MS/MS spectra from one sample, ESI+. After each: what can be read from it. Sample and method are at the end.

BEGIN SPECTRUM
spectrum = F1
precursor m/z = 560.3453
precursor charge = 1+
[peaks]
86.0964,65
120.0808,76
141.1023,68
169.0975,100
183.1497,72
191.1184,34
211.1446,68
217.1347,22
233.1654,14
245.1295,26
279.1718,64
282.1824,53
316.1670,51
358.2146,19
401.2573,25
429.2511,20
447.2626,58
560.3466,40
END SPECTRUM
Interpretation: Ion C29H46N5O6+, likely [M+H]+ of C29H45N5O6; structure open. Likely class: Polypeptides. Estimated probability 0.81. Retention 5.4 min.
Peak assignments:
86.0964: C5H12N+
120.0808: C8H10N+
141.1023: C7H13N2O+
169.0975: C8H13N2O2+
183.1497: C10H19N2O+
191.1184: C11H15N2O+
211.1446: C11H19N2O2+
217.1347: C13H17N2O+
233.1654: C14H21N2O+
245.1295: C14H17N2O2+
279.1718: C18H21N3+•
358.2146: C22H30O4+•
401.2573: C27H33N2O+
560.3466: precursor

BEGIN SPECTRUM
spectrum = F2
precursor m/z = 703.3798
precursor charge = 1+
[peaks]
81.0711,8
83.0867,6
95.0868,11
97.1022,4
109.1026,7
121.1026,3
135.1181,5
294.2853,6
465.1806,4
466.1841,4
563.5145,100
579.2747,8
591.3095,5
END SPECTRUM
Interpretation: Ion formula C36H52N6NaO7+; adduct and structure open. This ion alone may not settle the call. Some main peaks are unassigned, so the spectrum may be mixed. Retention 5.9 min.

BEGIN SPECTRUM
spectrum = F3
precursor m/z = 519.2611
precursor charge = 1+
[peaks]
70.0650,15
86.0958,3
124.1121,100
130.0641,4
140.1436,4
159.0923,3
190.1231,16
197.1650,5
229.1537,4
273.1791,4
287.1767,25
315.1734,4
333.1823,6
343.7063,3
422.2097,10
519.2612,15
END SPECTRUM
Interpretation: By mass alone: 124.1121 C8H14N+, 70.0650 C4H8N+. Retention 5.4 min.

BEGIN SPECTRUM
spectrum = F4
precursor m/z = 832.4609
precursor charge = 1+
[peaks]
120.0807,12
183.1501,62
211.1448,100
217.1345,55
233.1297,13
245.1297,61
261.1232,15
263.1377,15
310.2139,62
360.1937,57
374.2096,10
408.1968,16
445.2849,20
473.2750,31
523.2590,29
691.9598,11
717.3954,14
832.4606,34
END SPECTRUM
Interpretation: By mass alone: 120.0807 C8H10N+. Retention 5.7 min.

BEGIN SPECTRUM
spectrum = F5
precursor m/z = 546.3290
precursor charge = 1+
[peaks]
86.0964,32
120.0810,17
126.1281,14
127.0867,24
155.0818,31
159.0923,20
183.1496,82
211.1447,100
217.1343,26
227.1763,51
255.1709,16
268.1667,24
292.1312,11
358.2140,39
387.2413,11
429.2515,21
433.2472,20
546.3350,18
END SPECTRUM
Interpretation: Tentative composition C28H44N5O6+. Estimated probability 0.58. Retention 5.5 min.
Peak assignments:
86.0964: C5H12N+
120.0810: C8H10N+
126.1281: C8H16N+
127.0867: C6H11N2O+
155.0818: C7H11N2O2+
159.0923: C10H11N2+
183.1496: C10H19N2O+
211.1447: C11H19N2O2+
217.1343: C13H17N2O+
227.1763: C12H23N2O2+
255.1709: C13H23N2O3+
387.2413: C23H33NO4+•
546.3350: precursor

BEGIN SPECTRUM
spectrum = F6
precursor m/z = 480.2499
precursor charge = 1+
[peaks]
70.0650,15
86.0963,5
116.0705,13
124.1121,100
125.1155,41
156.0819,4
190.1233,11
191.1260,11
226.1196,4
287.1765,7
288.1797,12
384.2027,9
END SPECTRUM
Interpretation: By mass alone: 124.1121 C8H14N+, 116.0705 C5H10NO2+, 86.0963 C5H12N+, 70.0650 C4H8N+. Retention 5.5 min.

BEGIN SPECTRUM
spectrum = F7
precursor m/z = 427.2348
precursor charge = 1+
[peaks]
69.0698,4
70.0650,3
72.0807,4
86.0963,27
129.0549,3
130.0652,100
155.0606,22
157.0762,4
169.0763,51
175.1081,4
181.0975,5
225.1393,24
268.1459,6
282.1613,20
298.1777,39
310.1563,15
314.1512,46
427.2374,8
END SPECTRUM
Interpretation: Tentative composition C23H31N4O4+. Estimated probability 0.51. Retention 5.6 min.
Peak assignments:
72.0807: C4H10N+
86.0963: C5H12N+
130.0652: C9H8N+
155.0606: C10H7N2+
169.0763: C11H9N2+
175.1081: C7H15N2O3+
181.0975: C9H13N2O2+
225.1393: C15H17N2+
298.1777: C17H22N4O+•
427.2374: precursor

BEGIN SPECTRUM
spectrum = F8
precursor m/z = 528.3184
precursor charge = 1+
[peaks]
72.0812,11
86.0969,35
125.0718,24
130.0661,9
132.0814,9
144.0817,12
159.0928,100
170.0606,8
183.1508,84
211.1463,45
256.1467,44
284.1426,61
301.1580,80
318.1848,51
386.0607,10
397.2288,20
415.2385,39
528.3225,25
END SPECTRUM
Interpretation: Ion C28H42N5O5+, likely [M+H]+ of C28H41N5O5; structure open. Retention 5.8 min.

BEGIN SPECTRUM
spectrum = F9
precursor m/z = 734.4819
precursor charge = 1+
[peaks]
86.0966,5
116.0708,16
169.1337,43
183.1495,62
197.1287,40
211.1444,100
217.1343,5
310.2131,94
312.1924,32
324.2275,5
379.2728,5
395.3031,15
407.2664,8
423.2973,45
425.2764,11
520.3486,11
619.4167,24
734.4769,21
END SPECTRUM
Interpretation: By mass alone: 169.1337 C9H17N2O+, 116.0708 C5H10NO2+. Retention 5.7 min.

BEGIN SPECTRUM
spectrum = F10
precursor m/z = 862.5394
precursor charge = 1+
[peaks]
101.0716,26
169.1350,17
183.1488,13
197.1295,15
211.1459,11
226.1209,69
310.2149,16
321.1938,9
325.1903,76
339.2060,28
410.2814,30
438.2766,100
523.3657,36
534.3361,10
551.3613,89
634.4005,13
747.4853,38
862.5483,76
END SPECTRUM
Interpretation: By mass alone: 101.0716 C4H9N2O+. Retention 5.4 min.

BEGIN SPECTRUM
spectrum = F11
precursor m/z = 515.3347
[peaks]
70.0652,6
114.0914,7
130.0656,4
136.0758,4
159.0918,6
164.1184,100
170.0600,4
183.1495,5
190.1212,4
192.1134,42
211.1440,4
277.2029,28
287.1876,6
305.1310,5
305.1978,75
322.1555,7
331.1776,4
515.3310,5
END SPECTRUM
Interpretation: By mass alone: 159.0918 C10H11N2+, 114.0914 C6H12NO+, 70.0652 C4H8N+. Retention 5.4 min.

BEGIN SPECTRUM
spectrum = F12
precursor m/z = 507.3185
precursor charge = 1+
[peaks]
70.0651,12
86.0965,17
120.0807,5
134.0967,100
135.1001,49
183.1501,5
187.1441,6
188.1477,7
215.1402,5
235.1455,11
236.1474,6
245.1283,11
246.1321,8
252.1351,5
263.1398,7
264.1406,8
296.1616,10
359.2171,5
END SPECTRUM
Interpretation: Ion C26H43N4O6+, likely [M+H]+ of C26H42N4O6; structure open. Estimated probability 0.83. Retention 5.4 min.
Peak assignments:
70.0651: C4H8N+
86.0965: C5H12N+
120.0807: C8H10N+
134.0967: C9H12N+
183.1501: C10H19N2O+
187.1441: C9H19N2O2+
245.1283: C14H17N2O2+
252.1351: C12H18N3O3+
263.1398: C14H19N2O3+
359.2171: C17H31N2O6+

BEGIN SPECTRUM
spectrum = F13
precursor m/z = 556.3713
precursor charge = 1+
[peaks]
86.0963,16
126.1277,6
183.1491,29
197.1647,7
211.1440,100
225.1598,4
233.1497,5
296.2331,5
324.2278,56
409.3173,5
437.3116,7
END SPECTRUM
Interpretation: By mass alone: 126.1277 C8H16N+, 86.0963 C5H12N+. Retention 5.5 min.

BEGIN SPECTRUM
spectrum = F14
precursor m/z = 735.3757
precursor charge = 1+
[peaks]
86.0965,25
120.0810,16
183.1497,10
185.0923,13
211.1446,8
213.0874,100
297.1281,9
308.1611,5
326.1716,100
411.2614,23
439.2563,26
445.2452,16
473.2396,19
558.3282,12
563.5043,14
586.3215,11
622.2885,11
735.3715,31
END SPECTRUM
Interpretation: Tentative composition C35H55N6O9S+. Estimated probability 0.63. Retention 5.8 min.
Peak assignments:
86.0965: C5H12N+
120.0810: C8H10N+
183.1497: C10H19N2O+
185.0923: C8H13N2O3+
211.1446: C11H19N2O2+
308.1611: C15H22N3O4+
326.1716: C15H24N3O5+
411.2614: C20H35N4O5+
439.2563: C21H35N4O6+
622.2885: C29H44N5O8S+
735.3715: precursor
Structure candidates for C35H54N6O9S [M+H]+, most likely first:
CSCCC(NC(=O)C(CC(C)C)NC(=O)C(Cc1ccccc1)NC(=O)C(NC(=O)C(CCC(=O)O)NC(=O)C1CCCN1)C(C)C)C(=O)O 21%
CSCCC(N)C(=O)N1CCCC1C(=O)NC(CC(=O)O)C(=O)NC(CC(C)C)C(=O)NC(Cc1ccccc1)C(=O)NC(CC(C)C)C(=O)O (in silico) 8%
something else 71%

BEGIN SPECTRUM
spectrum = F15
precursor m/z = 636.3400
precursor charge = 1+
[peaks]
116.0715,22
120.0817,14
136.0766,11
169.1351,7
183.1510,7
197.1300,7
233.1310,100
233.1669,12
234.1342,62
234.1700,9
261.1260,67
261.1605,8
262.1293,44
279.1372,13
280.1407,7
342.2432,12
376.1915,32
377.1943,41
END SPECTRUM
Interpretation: Ion C34H46N5O7+, likely [M+H]+ of C34H45N5O7; structure open. Estimated probability 0.96. Retention 5.7 min.
Peak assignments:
116.0715: C5H10NO2+
120.0817: C8H10N+
136.0766: C8H10NO+
234.1700: C11H24NO4+
261.1260: C17H15N3+•
261.1605: C15H21N2O2+
279.1372: C19H19O2+
280.1407: C12H18N5O3+
342.2432: C22H32NO2+
376.1915: C24H26NO3+
Structure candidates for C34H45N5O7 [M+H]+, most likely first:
CCC(C)C(NC(=O)C(N)Cc1ccccc1)C(=O)N1CCCC1C(=O)NC(Cc1ccc(O)cc1)C(=O)N1CCCC1C(=O)O (in silico) 6%
CC(C)CC(NC(=O)C(N)Cc1ccccc1)C(=O)N1CCCC1C(=O)NC(Cc1ccc(O)cc1)C(=O)N1CCCC1C(=O)O (in silico) 4%
something else 90%

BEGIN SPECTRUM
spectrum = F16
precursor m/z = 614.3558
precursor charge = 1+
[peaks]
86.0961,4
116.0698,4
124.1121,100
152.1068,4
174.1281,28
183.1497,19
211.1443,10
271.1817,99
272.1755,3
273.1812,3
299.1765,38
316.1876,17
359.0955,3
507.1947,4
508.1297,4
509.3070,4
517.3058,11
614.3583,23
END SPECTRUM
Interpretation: By mass alone: 174.1281 C12H16N+, 124.1121 C8H14N+. Retention 5.5 min.

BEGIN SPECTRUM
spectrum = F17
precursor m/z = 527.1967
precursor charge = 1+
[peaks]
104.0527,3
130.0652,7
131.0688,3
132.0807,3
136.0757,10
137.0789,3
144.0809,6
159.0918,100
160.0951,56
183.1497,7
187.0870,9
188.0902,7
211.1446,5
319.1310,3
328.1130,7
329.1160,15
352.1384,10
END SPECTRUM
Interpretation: Ion C26H31N4O6S+, likely [M+H]+ of C26H30N4O6S; structure open. Estimated probability 0.78. Retention 5.7 min.
Peak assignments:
130.0652: C9H8N+
136.0757: C8H10NO+
144.0809: C10H10N+
159.0918: C10H11N2+
183.1497: C10H19N2O+
187.0870: C11H11N2O+
211.1446: C11H19N2O2+
352.1384: C15H20N4O6+•

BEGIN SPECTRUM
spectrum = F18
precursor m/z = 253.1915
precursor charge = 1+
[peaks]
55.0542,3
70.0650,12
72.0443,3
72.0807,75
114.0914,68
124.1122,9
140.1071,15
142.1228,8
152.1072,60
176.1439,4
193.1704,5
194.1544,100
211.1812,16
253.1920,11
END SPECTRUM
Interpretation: Ion C14H25N2O2+, likely [M+H]+ of C14H24N2O2; structure open. Estimated probability 0.74. Retention 5.5 min.
Peak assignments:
70.0650: C4H8N+
72.0807: C4H10N+
114.0914: C6H12NO+
124.1122: C8H14N+
140.1071: C8H14NO+
142.1228: C8H16NO+
152.1072: C9H14NO+
193.1704: C12H21N2+
194.1544: C12H20NO+
211.1812: C12H23N2O+
253.1920: precursor

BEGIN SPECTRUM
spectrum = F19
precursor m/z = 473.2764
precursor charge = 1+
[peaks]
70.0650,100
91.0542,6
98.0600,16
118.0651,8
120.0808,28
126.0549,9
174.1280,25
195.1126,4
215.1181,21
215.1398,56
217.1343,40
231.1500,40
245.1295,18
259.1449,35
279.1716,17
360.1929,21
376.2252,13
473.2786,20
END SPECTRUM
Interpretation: Tentative composition C25H37N4O5+. Estimated probability 0.71. Retention 5.7 min.
Peak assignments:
70.0650: C4H8N+
91.0542: C7H7+
98.0600: C5H8NO+
118.0651: C8H8N+
120.0808: C8H10N+
126.0549: C6H8NO2+
174.1280: C12H16N+
195.1126: C10H15N2O2+
215.1181: C13H15N2O+
215.1398: C10H19N2O3+
217.1343: C13H17N2O+
231.1500: C14H19N2O+
245.1295: C14H17N2O2+
259.1449: C15H19N2O2+
279.1716: C15H23N2O3+
360.1929: C19H26N3O4+
473.2786: precursor

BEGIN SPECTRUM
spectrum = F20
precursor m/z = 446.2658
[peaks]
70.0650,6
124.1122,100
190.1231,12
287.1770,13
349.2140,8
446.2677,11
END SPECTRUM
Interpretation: Tentative composition C24H36N3O5+. This ion alone may not settle the call. Estimated probability 0.58. Retention 5.4 min.
Peak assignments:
70.0650: C4H8N+
124.1122: C8H14N+
190.1231: C12H16NO+
349.2140: C19H29N2O4+
446.2677: precursor

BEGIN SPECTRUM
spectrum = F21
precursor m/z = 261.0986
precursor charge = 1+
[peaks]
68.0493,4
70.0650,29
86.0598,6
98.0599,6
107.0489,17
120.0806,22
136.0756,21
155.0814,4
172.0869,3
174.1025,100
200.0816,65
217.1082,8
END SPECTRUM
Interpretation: Ion C12H13N4O3+, likely [M+H]+ of C12H12N4O3; structure open. Estimated probability 0.73. Retention 5.5 min.
Peak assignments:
68.0493: C4H6N+
70.0650: C4H8N+
86.0598: C4H8NO+
98.0599: C5H8NO+
107.0489: C7H7O+
120.0806: C8H10N+
136.0756: C8H10NO+
174.1025: C10H12N3+
200.0816: C11H10N3O+
217.1082: C11H13N4O+

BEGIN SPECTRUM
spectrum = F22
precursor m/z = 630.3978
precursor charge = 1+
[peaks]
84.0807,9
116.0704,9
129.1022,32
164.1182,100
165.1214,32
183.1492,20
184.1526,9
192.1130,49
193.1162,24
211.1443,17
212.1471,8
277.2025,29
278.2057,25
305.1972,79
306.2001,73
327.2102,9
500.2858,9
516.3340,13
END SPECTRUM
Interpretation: Tentative composition C32H52N7O6+. Estimated probability 0.61. Retention 5.4 min.
Peak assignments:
84.0807: C5H10N+
116.0704: C5H10NO2+
129.1022: C6H13N2O+
164.1182: C9H14N3+
183.1492: C10H19N2O+
192.1130: C10H14N3O+
211.1443: C11H19N2O2+
277.2025: C15H25N4O+
327.2102: C25H27+
500.2858: C26H38N5O5+

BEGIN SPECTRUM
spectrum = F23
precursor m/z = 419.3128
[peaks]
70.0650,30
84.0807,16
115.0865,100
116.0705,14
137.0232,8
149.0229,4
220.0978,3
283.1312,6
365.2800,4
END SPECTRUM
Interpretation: Tentative composition C21H43N2O6+. This ion alone may not settle the call. Estimated probability 0.52. Retention 5.5 min.
Peak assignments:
70.0650: C4H8N+
84.0807: C5H10N+
115.0865: C5H11N2O+
116.0705: C5H10NO2+
137.0232: C7H5O3+

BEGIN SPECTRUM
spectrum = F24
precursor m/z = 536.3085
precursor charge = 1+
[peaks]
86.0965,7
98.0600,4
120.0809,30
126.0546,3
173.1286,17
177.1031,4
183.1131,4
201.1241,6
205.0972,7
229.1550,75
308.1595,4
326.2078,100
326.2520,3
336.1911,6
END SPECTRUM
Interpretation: Tentative composition C26H42N5O7+. Estimated probability 0.68. Retention 5.6 min.
Peak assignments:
86.0965: C5H12N+
98.0600: C5H8NO+
120.0809: C8H10N+
173.1286: C8H17N2O2+
177.1031: C10H13N2O+
183.1131: C9H15N2O2+
201.1241: C9H17N2O3+
205.0972: C11H13N2O2+
229.1550: C11H21N2O3+
326.2078: C16H28N3O4+
336.1911: C17H26N3O4+

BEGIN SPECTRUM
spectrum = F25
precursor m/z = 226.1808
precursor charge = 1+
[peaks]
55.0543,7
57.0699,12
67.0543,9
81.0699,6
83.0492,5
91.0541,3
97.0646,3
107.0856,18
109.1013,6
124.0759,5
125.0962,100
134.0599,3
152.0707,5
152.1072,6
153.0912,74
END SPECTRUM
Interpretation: Tentative composition C13H24NO2+. Estimated probability 0.89. Retention 5.6 min.
Peak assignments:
55.0543: C4H7+
57.0699: C4H9+
67.0543: C5H7+
81.0699: C6H9+
83.0492: C5H7O+
107.0856: C8H11+
109.1013: C8H13+
124.0759: C7H10NO+
125.0962: C8H13O+
152.1072: C9H14NO+
153.0912: C9H13O2+

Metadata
Organism: Burkholderia
Mass spectrometer: Orbitrap ID-X
Extract: butanol
Method: Orbitrap ID-X LC-MS/MS
Medium: M20
Project: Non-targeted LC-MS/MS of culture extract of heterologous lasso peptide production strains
